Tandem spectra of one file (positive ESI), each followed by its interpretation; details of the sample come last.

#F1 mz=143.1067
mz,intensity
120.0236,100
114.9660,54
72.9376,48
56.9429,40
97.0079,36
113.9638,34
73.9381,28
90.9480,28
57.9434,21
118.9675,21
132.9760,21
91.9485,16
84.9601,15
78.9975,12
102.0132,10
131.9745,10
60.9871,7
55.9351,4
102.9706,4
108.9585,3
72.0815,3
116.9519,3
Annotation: Best ion formula, uncertain: C8H15O2+. Another ion of the same compound would help confirm this. Some main peaks are unassigned, so the spectrum may be mixed. RT 0.2 min.

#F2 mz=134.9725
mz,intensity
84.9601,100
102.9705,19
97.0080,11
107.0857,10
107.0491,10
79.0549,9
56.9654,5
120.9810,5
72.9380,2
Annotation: Probably not a sample metabolite as such: calcium adduct ion, CaC3H4O2Na+. (p = 0.80). RT 0.3 min.

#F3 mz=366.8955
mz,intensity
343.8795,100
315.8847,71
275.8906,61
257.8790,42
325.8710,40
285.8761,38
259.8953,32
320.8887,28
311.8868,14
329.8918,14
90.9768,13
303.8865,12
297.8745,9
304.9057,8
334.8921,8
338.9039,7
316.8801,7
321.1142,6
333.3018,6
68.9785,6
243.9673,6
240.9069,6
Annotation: Reads as inorganic or metal-containing ion. (p = 0.80). RT 1.0 min.

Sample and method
Acquired on: Q Exactive Plus
Method: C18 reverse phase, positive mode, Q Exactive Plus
Run type: blank
Data set: Universtiy of Oklahoma USA soils 2019
